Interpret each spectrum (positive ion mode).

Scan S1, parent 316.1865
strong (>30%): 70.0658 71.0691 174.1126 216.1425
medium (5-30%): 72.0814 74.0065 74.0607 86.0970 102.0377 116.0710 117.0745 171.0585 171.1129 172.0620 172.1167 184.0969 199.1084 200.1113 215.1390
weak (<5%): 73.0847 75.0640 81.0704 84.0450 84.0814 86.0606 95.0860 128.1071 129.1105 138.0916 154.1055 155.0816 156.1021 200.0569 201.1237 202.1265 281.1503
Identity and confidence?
Ion C14H26N3O5+, likely [M+H]+ of C14H25N3O5; structure open. RT = 3.8 min.
Structure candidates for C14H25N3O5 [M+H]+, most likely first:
- Pro-Thr-Val, CC(C)C(NC(=O)C(NC(=O)C1CCCN1)C(C)O)C(=O)O 0.19
- Thr-Val-Pro, CC(C)C(NC(=O)C(N)C(C)O)C(=O)N1CCCC1C(=O)O 0.08
- Pro-Ser-Ile, CCC(C)C(NC(=O)C(CO)NC(=O)C1CCCN1)C(=O)O 0.06
- not listed 0.67
Peak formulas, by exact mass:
- 281.1503 C14H21N2O4+
- 215.1390 C10H19N2O3+
- 199.1084 C9H15N2O3+
- 184.0969 C9H14NO3+
- 174.1126 C8H16NO3+
- 171.1129 C8H15N2O2+
- 156.1021 C8H14NO2+
- 155.0816 C7H11N2O2+
- 138.0916 C8H12NO+
- 116.0710 C5H10NO2+
- 86.0970 C5H12N+
- 84.0450 C4H6NO+
- 74.0607 C3H8NO+
- 72.0814 C4H10N+
- 70.0658 C4H8N+

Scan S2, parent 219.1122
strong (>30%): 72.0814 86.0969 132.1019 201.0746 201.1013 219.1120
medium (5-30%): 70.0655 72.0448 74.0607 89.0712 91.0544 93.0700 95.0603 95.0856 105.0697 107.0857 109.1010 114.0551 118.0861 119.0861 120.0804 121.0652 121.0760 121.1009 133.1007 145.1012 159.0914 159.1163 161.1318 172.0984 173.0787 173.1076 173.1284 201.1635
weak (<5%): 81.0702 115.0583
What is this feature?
Tentative composition C12H15N2O2+. This ion alone may not settle the call. RT = 3.8 min

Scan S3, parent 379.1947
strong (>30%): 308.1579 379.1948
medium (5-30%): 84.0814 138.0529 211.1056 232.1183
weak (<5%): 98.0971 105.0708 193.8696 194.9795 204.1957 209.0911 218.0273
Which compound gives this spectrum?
Tentative composition C16H28N4NaO5+. RT = 3.9 min.
Structure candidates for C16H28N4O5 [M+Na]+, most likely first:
- CC(C)CC(NC(=O)CNC(=O)C1CCCN1C(=O)C(C)N)C(=O)O 0.13
- not listed 0.87
Peak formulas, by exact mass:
- 379.1948 C16H28N4NaO5+ precursor
- 308.1579 C13H23N3NaO4+
- 232.1183 C10H18NO5+
- 211.1056 C8H16N2NaO3+
- 204.1957 C11H26NO2+
- 138.0529 C5H9NNaO2+
- 105.0708 C8H9+
- 98.0971 C6H12N+
- 84.0814 C5H10N+

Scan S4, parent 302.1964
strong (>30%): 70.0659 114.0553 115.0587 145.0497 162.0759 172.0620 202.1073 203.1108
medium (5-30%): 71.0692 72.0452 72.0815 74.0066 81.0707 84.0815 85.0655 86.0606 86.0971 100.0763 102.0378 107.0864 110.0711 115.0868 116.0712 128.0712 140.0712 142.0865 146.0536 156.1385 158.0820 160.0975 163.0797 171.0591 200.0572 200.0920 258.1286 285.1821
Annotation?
Ion C15H28NO5+, likely [M+H]+ of C15H27NO5; structure open. RT = 3.8 min.
Peak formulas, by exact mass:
- 202.1073 C9H16NO4+
- 200.0920 C9H14NO4+
- 162.0759 C6H12NO4+
- 160.0975 C7H14NO3+
- 158.0820 C7H12NO3+
- 156.1385 C9H18NO+
- 145.0497 C6H9O4+
- 142.0865 C7H12NO2+
- 140.0712 C7H10NO2+
- 128.0712 C6H10NO2+
- 116.0712 C5H10NO2+
- 114.0553 C5H8NO2+
- 107.0864 C8H11+
- 100.0763 C5H10NO+
- 86.0971 C5H12N+
- 86.0606 C4H8NO+
- 85.0655 C5H9O+
- 84.0815 C5H10N+
- 81.0707 C6H9+
- 72.0815 C4H10N+
- 72.0452 C3H6NO+
- 70.0659 C4H8N+

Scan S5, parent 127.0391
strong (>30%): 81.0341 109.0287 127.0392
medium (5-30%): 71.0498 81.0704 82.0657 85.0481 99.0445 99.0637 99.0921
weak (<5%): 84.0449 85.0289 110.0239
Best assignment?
Tentative composition C6H7O3+. This ion alone may not settle the call. RT = 4.0 min.
Peak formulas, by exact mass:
- 127.0392 C6H7O3+ precursor
- 109.0287 C6H5O2+
- 99.0445 C5H7O2+
- 85.0289 C4H5O2+
- 81.0341 C5H5O+
- 71.0498 C4H7O+

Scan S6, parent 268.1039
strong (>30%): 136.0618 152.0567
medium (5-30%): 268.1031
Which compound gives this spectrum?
[M+H]+ of C10H13N5O4; best candidate, uncertain: Adenosine, Nc1ncnc2c1ncn2C1OC(CO)C(O)C1O. Class: Purine nucleosides. RT = 3.9 min.
Structure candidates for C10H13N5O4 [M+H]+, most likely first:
- Adenosine, Nc1ncnc2c1ncn2C1OC(CO)C(O)C1O 0.68
- not listed 0.32
Peak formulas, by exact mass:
- 268.1031 C10H14N5O4+ precursor
- 152.0567 C5H6N5O+
- 136.0618 C5H6N5+

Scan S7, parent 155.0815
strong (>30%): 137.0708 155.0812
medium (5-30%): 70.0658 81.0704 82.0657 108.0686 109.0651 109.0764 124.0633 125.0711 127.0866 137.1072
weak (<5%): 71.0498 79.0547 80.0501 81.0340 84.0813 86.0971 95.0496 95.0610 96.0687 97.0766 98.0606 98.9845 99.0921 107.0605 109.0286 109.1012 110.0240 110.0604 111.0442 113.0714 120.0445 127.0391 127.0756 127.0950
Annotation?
Ion C7H11N2O2+, likely [M+H]+ of C7H10N2O2; structure open. A better scan would help confirm this. RT = 3.9 min.
Peak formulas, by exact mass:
- 155.0812 C7H11N2O2+ precursor
- 137.0708 C7H9N2O+
- 127.0866 C6H11N2O+
- 125.0711 C6H9N2O+
- 124.0633 C6H8N2O+•
- 120.0445 C7H6NO+
- 111.0442 C6H7O2+
- 110.0604 C6H8NO+
- 109.0764 C6H9N2+
- 108.0686 C6H8N2+•
- 107.0605 C6H7N2+
- 99.0921 C5H11N2+
- 98.0606 C5H8NO+
- 97.0766 C5H9N2+
- 95.0610 C5H7N2+
- 95.0496 C6H7O+
- 82.0657 C5H8N+
- 81.0704 C6H9+
- 81.0340 C5H5O+
- 80.0501 C5H6N+
- 71.0498 C4H7O+
- 70.0658 C4H8N+

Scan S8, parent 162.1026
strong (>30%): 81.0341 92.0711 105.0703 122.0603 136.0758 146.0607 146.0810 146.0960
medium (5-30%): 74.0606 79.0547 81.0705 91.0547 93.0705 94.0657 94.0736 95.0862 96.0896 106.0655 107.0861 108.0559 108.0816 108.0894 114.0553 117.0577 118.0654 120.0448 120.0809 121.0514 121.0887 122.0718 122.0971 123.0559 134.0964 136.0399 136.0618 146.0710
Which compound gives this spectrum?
Tentative composition C9H12N3+. This spectrum alone may not be enough to confirm it. Some main peaks are unassigned, so the spectrum may be mixed. RT = 3.8 min

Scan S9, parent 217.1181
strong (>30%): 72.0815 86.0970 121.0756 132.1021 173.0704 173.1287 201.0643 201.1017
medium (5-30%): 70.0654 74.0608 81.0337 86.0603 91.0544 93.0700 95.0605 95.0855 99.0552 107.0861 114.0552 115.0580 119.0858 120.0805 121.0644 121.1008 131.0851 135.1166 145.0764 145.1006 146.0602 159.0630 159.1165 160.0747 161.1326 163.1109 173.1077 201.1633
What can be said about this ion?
Tentative composition C9H17N2O4+. RT = 3.9 min.
Peak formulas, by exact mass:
- 173.1287 C8H17N2O2+
- 146.0602 C9H8NO+
- 145.0764 C9H9N2+
- 132.1021 C6H14NO2+
- 121.0756 C7H9N2+
- 121.0644 C8H9O+
- 120.0805 C8H10N+
- 114.0552 C5H8NO2+
- 107.0861 C8H11+
- 99.0552 C4H7N2O+
- 95.0855 C7H11+
- 95.0605 C5H7N2+
- 93.0700 C7H9+
- 91.0544 C7H7+
- 86.0970 C5H12N+
- 86.0603 C4H8NO+
- 81.0337 C5H5O+
- 74.0608 C3H8NO+
- 72.0815 C4H10N+
- 70.0654 C4H8N+

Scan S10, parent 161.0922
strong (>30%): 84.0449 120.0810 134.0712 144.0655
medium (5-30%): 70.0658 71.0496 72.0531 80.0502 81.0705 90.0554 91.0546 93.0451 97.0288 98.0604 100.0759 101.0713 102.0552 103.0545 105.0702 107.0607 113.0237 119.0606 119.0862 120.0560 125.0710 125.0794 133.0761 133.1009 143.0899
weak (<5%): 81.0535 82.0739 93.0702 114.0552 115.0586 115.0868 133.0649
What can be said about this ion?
Mass differences fit NH3 to 144.0655, 2 H2O to 125.0710, 3 H2O to 107.0607, C2H4O2 to 101.0713. Small ions: 144.0655 C6H10NO3+, 102.0552 C4H8NO2+, 101.0713 C4H9N2O+, 100.0759 C5H10NO+, 98.0604 C5H8NO+, 90.0554 C3H8NO2+, 84.0449 C4H6NO+, 71.0496 C4H7O+. Often a marker: 84.0449 (glutamate or glutamine fragment); isomers are possible. RT = 3.8 min

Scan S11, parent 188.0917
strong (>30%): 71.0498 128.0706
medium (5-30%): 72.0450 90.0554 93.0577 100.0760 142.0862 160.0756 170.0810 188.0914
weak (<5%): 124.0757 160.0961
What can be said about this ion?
Ion C8H14NO4+, likely [M+H]+ of C8H13NO4; structure open. RT = 3.9 min.
Peak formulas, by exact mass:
- 188.0914 C8H14NO4+ precursor
- 170.0810 C8H12NO3+
- 160.0961 C7H14NO3+
- 142.0862 C7H12NO2+
- 128.0706 C6H10NO2+
- 100.0760 C5H10NO+
- 90.0554 C3H8NO2+
- 72.0450 C3H6NO+
- 71.0498 C4H7O+

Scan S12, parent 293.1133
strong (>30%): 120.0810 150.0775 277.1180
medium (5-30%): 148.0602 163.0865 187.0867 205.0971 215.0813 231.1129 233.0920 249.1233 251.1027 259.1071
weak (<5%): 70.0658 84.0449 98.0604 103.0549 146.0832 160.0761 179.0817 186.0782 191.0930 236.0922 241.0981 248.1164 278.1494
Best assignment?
Mass differences fit C2H2O to 251.1027, CO2 to 249.1233. Small ions: 150.0775 C6H8N5+, 120.0810 C8H10N+. Often a marker: 120.0810 (phenylalanine immonium); isomers are possible. RT = 3.9 min

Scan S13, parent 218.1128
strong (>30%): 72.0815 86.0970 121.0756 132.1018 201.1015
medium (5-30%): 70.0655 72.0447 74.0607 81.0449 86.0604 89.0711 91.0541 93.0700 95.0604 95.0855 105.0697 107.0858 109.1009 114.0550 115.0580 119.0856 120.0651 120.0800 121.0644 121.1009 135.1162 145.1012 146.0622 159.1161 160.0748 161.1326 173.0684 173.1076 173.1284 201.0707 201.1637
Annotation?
Small ions: 145.1012 C11H13+, 132.1018 C6H14NO2+, 114.0550 C5H8NO2+, 95.0604 C5H7N2+, 89.0711 C3H9N2O+, 86.0970 C5H12N+, 86.0604 C4H8NO+, 81.0449 C4H5N2+, 72.0447 C3H6NO+, 70.0655 C4H8N+. Often a marker: 86.0970 (leucine or isoleucine immonium); isomers are possible. RT = 3.9 min

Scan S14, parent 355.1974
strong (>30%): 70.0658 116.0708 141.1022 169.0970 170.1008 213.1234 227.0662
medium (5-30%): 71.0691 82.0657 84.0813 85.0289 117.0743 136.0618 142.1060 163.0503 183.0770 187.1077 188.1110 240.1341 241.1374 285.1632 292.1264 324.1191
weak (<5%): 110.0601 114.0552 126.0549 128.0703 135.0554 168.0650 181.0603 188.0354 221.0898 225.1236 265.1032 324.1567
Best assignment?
[M+H]+ of C16H26N4O5; a weak lead is Ala-Ala-Pro-Pro, CC(N)C(=O)NC(C)C(=O)N1CCCC1C(=O)N1CCCC1C(=O)O or something close to it. Class: Polypeptides. RT = 3.8 min.
Structure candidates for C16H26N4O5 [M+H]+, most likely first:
- Ala-Ala-Pro-Pro, CC(N)C(=O)NC(C)C(=O)N1CCCC1C(=O)N1CCCC1C(=O)O 0.20
- CC(N)C(=O)N1CCCC1C(=O)NC(C)C(=O)N1CCCC1C(=O)O 0.09
- not listed 0.71
Peak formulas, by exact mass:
- 240.1341 C11H18N3O3+
- 227.0662 C9H11N2O5+
- 213.1234 C10H17N2O3+
- 188.0354 C10H6NO3+
- 187.1077 C8H15N2O3+
- 183.0770 C8H11N2O3+
- 169.0970 C8H13N2O2+
- 163.0503 C8H7N2O2+
- 141.1022 C7H13N2O+
- 116.0708 C5H10NO2+
- 110.0601 C6H8NO+
- 85.0289 C4H5O2+
- 84.0813 C5H10N+
- 82.0657 C5H8N+
- 70.0658 C4H8N+

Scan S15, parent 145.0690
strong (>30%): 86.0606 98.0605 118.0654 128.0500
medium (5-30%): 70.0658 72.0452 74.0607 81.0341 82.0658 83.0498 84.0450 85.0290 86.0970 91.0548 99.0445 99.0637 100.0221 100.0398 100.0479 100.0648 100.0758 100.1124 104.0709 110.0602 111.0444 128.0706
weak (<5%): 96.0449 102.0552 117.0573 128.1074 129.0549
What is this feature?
Mass differences fit CH3NO to 100.0479. RT = 3.9 min

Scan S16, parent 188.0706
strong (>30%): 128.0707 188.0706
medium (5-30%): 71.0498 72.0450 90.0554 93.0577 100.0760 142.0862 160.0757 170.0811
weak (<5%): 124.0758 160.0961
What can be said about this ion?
The ion is C11H10NO2+. RT = 3.9 min

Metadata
Acquired on: Q Exactive
Study design: Streptomyces sp. 11-1-2, a potato scab pathogen, was cultured on two nutrient-rich agar media to profile its specialized metabolites, including the phytotoxins nigericin and geldanamycin. Extracts from strain cultures were compared with medium-only controls.
Medium: modified maltose-yeast extract-malt extract agar
Run type: medium control
Title: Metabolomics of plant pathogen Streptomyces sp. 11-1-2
Tags: Streptomyces, Phytotoxin, Plant pathogen, metabolomics
